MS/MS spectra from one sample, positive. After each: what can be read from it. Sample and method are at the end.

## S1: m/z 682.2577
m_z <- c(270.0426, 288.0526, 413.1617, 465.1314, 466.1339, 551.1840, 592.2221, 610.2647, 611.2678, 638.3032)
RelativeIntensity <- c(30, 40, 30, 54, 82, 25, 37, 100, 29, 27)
No confident formula. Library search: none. Retention 448 s.

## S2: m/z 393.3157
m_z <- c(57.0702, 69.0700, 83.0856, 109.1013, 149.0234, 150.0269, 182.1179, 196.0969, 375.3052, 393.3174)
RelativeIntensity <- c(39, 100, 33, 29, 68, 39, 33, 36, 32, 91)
Ion formula C28H41O+; adduct and structure open. A better scan would help confirm this. Estimated probability 0.95. Retention 454 s.
Annotated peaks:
- 393.3174 C28H41O+ precursor
- 375.3052 C28H39+ (loss of H2O)
- 109.1013 C8H13+
- 83.0856 C6H11+
- 69.0700 C5H9+
- 57.0702 C4H9+

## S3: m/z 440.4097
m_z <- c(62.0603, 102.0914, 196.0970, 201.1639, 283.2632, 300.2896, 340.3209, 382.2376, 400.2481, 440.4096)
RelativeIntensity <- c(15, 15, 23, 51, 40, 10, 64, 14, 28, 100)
Ion formula probably C27H54NO3+. Estimated probability 0.56. Retention 448 s.
Annotated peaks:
- 440.4096 C27H54NO3+ precursor
- 340.3209 C21H42NO2+
- 300.2896 C18H38NO2+
- 283.2632 C18H35O2+
- 201.1639 C15H21+
- 102.0914 C5H12NO+
- 62.0603 C2H8NO+
Candidates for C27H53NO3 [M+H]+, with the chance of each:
- CCCCCCCCCCCCCCCC(=O)OCCN1C(C)(C)CC(O)CC1(C)C (in silico) 0.14
- something else 0.86

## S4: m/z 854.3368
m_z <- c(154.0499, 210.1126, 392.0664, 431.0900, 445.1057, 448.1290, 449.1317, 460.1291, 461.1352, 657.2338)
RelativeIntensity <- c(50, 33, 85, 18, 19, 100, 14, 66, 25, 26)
Low-mass fragments fit 154.0499 C7H8NO3+. No confident formula. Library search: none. Retention 453 s.

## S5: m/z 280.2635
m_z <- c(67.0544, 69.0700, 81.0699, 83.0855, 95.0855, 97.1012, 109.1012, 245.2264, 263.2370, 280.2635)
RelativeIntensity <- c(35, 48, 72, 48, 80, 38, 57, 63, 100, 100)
Tentatively the lipid FA 18:2 amide (C18H33NO, [M+H]+). Estimated probability 0.66. Retention 457 s.
Annotated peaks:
- 280.2635 C18H34NO+ precursor
- 263.2370 C18H31O+ (loss of NH3)
- 245.2264 C18H29+ (loss of H2O + NH3)
- 109.1012 C8H13+
- 97.1012 C7H13+
- 95.0855 C7H11+
- 83.0855 C6H11+
- 81.0699 C6H9+
- 69.0700 C5H9+
- 67.0544 C5H7+

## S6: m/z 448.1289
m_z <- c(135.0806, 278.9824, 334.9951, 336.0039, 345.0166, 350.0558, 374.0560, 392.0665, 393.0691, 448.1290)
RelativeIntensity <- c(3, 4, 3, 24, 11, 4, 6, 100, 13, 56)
Reads as metal adduct ion. Estimated probability 0.50. Retention 452 s.

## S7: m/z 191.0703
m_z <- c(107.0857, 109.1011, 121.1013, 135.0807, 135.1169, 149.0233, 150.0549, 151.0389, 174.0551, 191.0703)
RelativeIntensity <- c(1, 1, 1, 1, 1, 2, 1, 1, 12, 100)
Ion formula probably C11H11O3+. May be an in-source fragment. Retention 444 s.

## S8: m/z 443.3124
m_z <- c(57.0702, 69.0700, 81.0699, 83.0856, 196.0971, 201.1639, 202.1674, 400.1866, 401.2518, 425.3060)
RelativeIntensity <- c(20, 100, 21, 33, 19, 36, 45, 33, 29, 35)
Ion formula probably C26H44NaO4+. Another ion of the same compound would help confirm this. Estimated probability 0.71. Retention 449 s.
Annotated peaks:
- 201.1639 C15H21+
- 83.0856 C6H11+
- 81.0699 C6H9+
- 69.0700 C5H9+
- 57.0702 C4H9+

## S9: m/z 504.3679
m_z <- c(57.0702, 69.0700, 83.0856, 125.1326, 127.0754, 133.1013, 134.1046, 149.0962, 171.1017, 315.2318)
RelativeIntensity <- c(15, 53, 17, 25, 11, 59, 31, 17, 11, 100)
Ion formula probably C30H50NO5+. Estimated probability 0.59. Retention 455 s.
Annotated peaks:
- 315.2318 C21H31O2+
- 171.1017 C9H15O3+
- 149.0962 C10H13O+
- 133.1013 C10H13+
- 127.0754 C7H11O2+
- 125.1326 C9H17+
- 83.0856 C6H11+
- 69.0700 C5H9+
- 57.0702 C4H9+

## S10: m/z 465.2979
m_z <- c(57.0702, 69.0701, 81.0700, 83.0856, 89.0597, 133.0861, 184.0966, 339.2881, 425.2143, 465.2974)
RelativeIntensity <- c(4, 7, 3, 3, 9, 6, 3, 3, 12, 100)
Ion C23H46O7P+, likely [M+H]+ of C23H45O7P; structure open. A better scan would help confirm this. Estimated probability 0.77. Retention 453 s.
Annotated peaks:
- 465.2974 C23H46O7P+ precursor
- 133.0861 C6H13O3+
- 89.0597 C4H9O2+
- 83.0856 C6H11+
- 81.0700 C6H9+
- 69.0701 C5H9+
- 57.0702 C4H9+
Candidates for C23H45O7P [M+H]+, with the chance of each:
- CCCCCCCCC=CCCCCCCCC(=O)OCC(O)COP(=O)(O)OCC 0.17
- CCCCCCCCC=CCCCCCCCC(=O)OCC(O)COP(=O)(OC)OC 0.04
- something else 0.79

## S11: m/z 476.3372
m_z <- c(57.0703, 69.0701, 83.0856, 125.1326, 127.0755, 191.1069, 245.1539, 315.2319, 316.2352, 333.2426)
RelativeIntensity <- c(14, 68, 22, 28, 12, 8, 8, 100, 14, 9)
Ion formula probably C28H46NO5+. Estimated probability 0.79. Retention 455 s.
Annotated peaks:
- 333.2426 C21H33O3+
- 315.2319 C21H31O2+
- 245.1539 C16H21O2+
- 191.1069 C12H15O2+
- 127.0755 C7H11O2+
- 125.1326 C9H17+
- 83.0856 C6H11+
- 69.0701 C5H9+
- 57.0703 C4H9+

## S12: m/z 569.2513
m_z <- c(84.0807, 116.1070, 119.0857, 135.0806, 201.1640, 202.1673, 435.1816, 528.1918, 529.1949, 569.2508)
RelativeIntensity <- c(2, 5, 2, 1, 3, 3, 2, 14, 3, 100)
Low-mass fragments fit 135.0806 C9H11O+, 119.0857 C9H11+, 116.1070 C6H14NO+, 84.0807 C5H10N+. No confident formula. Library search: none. Retention 456 s.

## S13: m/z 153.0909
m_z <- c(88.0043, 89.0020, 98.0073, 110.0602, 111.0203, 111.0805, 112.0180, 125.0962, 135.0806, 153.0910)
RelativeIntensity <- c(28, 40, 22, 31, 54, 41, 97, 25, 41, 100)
Ion formula C9H13O2+; adduct and structure open. Much of the strong signal is not assigned to this ion. Retention 454 s.

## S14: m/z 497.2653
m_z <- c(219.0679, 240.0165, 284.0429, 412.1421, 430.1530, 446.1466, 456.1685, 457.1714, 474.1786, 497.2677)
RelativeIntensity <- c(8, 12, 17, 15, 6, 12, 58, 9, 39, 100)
No confident formula. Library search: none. Retention 456 s.

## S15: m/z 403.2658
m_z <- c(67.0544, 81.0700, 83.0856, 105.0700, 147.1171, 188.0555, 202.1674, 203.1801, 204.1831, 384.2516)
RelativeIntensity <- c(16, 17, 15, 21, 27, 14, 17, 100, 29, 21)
Low-mass fragments fit 147.1171 C11H15+, 105.0700 C8H9+, 83.0856 C6H11+, 81.0700 C6H9+, 67.0544 C5H7+. No confident formula. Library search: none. Retention 454 s.

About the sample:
Organism or sample type: Alternaria
Instrument: Q Exactive
Time: 3 weeks
Material: fungal culture extract
Method: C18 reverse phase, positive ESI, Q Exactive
Extract: ethyl acetate
Study: Chemical and Genetic Fungal Diversity
MassIVE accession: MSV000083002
